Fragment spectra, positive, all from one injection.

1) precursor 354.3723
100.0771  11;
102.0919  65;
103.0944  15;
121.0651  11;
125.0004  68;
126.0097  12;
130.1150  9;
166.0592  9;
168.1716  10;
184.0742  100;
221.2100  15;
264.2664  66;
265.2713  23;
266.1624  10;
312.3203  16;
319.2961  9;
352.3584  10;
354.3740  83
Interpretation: By mass alone: 121.0651 C8H9O+, 102.0919 C5H12NO+. Formula: undetermined. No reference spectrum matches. Retention time: 597 s.

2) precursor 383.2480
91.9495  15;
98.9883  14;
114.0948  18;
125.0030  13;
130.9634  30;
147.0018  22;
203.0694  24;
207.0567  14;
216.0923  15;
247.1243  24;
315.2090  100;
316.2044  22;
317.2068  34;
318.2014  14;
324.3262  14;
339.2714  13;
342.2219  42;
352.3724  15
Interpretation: Ion formula probably C27H31N2+. This scan alone may not settle the call. Some main peaks are unassigned, so the spectrum may be mixed. Retention time: 599 s.

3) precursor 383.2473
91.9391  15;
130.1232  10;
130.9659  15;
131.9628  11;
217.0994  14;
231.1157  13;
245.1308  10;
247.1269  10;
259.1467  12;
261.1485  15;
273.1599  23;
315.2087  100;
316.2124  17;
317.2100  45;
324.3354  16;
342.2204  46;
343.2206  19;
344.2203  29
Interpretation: Ion formula probably C27H31N2+. This scan alone may not settle the call. Retention time: 606 s.
Peaks: 217.0994: C17H13+ (C10H18N2 lost); 231.1157: C18H15+ (C9H16N2 lost); 245.1308: C19H17+ (C8H14N2 lost); 259.1467: C20H19+ (C7H12N2 lost); 261.1485: C19H19N+•; 315.2087: C24H27+ (C3H4N2 lost); 342.2204: C25H28N+ (C2H3N lost)

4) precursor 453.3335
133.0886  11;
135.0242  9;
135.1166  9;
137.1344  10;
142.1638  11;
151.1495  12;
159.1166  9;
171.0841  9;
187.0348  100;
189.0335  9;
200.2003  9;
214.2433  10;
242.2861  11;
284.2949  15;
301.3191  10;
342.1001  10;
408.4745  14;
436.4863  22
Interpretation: Ion formula probably C30H45O3+. Some main peaks are unassigned, so the spectrum may be mixed. Retention time: 617 s.

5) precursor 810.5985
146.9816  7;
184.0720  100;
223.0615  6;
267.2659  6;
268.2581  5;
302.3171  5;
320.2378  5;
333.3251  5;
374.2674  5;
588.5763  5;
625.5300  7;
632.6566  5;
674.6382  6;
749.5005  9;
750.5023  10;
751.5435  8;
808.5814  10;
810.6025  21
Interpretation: Likely the lipid PC 38:4 (C46H84NO8P, [M+H]+). Retention time: 626 s.
Peaks: 267.2659: C18H35O+; 320.2378: C23H30N+; 374.2674: C23H36NO3+; 810.6025: C46H85NO8P+ precursor

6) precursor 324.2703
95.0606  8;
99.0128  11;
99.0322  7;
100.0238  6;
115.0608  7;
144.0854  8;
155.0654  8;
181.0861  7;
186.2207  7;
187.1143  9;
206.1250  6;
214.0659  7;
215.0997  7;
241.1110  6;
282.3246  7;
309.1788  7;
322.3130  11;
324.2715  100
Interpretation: By mass alone: 95.0606 C5H7N2+. Formula: undetermined. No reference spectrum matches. Retention time: 638 s.

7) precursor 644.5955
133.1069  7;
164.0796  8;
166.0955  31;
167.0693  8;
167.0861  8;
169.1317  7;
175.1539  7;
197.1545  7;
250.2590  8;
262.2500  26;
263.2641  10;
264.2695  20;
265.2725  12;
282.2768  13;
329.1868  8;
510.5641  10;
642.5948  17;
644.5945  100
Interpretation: Ion formula probably C40H79NNaO3+. Another ion of the same compound would help confirm this. Retention time: 640 s.

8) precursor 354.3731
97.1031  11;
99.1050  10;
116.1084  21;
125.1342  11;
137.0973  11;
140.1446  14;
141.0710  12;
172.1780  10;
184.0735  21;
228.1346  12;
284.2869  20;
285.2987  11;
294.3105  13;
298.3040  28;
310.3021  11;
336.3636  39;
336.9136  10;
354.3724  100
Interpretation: Losses from the precursor: H2O to 336.3636. Formula: undetermined. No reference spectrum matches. Retention time: 641 s.

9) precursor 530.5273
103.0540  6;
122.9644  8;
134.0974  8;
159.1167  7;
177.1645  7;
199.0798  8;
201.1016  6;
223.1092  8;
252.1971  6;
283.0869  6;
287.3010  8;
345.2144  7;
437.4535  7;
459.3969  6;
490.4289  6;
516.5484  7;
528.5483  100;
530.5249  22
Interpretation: Ion formula probably C36H68NO+. Some main peaks are unassigned, so the spectrum may be mixed. Retention time: 642 s.

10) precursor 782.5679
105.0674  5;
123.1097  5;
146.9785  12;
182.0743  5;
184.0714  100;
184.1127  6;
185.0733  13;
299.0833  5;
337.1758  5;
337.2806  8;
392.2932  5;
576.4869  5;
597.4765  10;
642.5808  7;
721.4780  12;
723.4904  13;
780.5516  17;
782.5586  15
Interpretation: Tentatively the lipid PC 36:4 (C44H80NO8P, [M+H]+). Retention time: 660 s.
Peaks: 184.1127: C13H14N+; 337.1758: C15H30O6P+; 597.4765: C38H63NO4+•; 642.5808: C42H76NO3+ (C2H5O5P lost); 723.4904: C41H72O8P+ (C3H9N lost)

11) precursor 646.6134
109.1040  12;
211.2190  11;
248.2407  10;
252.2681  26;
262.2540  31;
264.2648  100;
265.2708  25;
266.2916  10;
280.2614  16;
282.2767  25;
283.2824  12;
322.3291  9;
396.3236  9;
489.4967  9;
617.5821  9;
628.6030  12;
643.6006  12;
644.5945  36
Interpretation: Ion formula probably C42H80NO3+. This scan alone may not settle the call. Retention time: 663 s.

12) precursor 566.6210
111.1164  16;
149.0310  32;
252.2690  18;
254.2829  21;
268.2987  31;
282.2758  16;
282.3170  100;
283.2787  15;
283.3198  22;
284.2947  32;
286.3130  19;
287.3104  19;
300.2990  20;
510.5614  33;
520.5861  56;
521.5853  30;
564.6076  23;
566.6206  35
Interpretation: Ion formula probably C38H80NO+. Retention time: 667 s.

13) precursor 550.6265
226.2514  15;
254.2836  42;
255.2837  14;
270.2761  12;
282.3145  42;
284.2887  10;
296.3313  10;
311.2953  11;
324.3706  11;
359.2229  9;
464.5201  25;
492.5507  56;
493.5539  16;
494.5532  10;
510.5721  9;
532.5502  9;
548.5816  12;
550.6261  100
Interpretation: Ion formula probably C38H80N+. Retention time: 675 s.

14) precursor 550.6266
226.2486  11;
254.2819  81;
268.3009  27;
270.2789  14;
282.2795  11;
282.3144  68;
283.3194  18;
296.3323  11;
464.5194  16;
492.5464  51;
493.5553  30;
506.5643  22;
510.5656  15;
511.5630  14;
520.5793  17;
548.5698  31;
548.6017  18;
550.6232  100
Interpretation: Ion formula probably C38H80N+. Retention time: 678 s.

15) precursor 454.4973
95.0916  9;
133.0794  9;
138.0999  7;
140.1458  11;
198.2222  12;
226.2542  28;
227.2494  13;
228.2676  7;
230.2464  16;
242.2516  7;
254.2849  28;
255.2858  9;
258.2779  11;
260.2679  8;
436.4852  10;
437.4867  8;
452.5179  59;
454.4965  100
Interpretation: Ion formula C30H64NO+; adduct and structure open. This scan alone may not settle the call. Retention time: 679 s.

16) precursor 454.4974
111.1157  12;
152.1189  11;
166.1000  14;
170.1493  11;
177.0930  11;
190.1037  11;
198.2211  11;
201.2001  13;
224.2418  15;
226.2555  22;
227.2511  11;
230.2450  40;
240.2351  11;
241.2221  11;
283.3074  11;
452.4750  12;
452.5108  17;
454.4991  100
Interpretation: Ion formula probably C30H64NO+. This scan alone may not settle the call. Some main peaks are unassigned, so the spectrum may be mixed. Retention time: 691 s.

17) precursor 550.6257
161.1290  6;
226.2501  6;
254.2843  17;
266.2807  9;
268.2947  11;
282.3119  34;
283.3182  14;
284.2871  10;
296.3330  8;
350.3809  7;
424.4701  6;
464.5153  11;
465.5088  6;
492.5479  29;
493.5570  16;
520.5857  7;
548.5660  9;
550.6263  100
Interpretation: Ion formula probably C38H80N+. Retention time: 694 s.

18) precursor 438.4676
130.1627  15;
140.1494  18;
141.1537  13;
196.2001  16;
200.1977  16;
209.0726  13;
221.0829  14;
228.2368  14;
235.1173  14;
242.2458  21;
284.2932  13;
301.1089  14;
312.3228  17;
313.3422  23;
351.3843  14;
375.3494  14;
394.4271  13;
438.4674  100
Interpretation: Ion formula probably C29H60NO+. This scan alone may not settle the call. Some main peaks are unassigned, so the spectrum may be mixed. Retention time: 701 s.

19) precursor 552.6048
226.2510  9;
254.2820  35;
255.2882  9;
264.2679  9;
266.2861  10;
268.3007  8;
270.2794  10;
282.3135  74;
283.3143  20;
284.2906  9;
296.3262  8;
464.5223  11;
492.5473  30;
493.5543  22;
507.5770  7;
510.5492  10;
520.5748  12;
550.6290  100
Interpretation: Ion formula probably C37H78NO+. Retention time: 703 s.
Peaks: 226.2510: C15H32N+; 254.2820: C17H36N+; 268.3007: C18H38N+; 270.2794: C17H36NO+; 282.3135: C19H40N+; 492.5473: C34H70N+ (C3H8O lost)

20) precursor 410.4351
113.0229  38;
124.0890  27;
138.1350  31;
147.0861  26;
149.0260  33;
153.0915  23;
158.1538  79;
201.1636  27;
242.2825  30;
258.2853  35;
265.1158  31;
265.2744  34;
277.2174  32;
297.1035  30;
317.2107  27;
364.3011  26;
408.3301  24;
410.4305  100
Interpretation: By mass alone: 158.1538 C9H20NO+, 153.0915 C9H13O2+, 113.0229 C5H5O3+. Formula: undetermined. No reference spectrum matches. Retention time: 708 s.

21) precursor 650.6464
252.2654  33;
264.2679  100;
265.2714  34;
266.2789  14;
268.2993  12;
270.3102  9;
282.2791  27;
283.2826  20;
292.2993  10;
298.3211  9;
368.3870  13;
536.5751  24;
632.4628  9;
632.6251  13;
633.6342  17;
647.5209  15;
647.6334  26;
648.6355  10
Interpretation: Formula: undetermined. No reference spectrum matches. Retention time: 710 s.

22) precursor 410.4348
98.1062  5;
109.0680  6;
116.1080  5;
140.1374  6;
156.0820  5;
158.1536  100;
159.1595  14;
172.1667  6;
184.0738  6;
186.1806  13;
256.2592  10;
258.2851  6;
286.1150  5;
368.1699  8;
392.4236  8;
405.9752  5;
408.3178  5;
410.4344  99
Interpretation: Ion formula probably C27H56NO+. This scan alone may not settle the call. Retention time: 715 s.
Peaks: 158.1536: C9H20NO+; 392.4236: C27H54N+ (H2O lost); 410.4344: C27H56NO+ precursor

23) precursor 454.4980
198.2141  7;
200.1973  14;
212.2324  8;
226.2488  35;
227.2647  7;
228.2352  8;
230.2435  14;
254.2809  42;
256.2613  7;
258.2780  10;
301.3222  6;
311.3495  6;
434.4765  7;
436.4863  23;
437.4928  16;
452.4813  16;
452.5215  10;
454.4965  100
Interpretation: Ion formula probably C30H64NO+. This scan alone may not settle the call. Retention time: 724 s.

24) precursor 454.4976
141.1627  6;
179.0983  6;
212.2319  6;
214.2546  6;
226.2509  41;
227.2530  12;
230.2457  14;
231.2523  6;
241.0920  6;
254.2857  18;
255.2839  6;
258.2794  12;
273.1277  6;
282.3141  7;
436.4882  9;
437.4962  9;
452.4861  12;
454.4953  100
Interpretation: Ion formula C30H64NO+; adduct and structure open. This scan alone may not settle the call. Retention time: 725 s.

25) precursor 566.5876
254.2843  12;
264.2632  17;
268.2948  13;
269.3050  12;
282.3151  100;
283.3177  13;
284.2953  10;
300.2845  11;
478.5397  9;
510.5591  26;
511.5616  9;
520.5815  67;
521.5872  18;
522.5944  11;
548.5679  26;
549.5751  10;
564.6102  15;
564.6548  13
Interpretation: Ion formula C37H76NO2+; adduct and structure open. This scan alone may not settle the call. Retention time: 726 s.
Peaks: 254.2843: C17H36N+; 282.3151: C19H40N+; 284.2953: C18H38NO+; 510.5591: C34H72NO+ (C3H4O lost); 520.5815: C36H74N+ (CH2O2 lost); 522.5944: C36H76N+ (CO2 lost)

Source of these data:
Source: Homo sapiens
MS platform: maXis
Treatment: culture in medium at set pH
Dose: pH 8
Clinical group: cystic fibrosis
Material: cystic fibrosis sputum
Study: WinCF pH Experiment Dec 2015
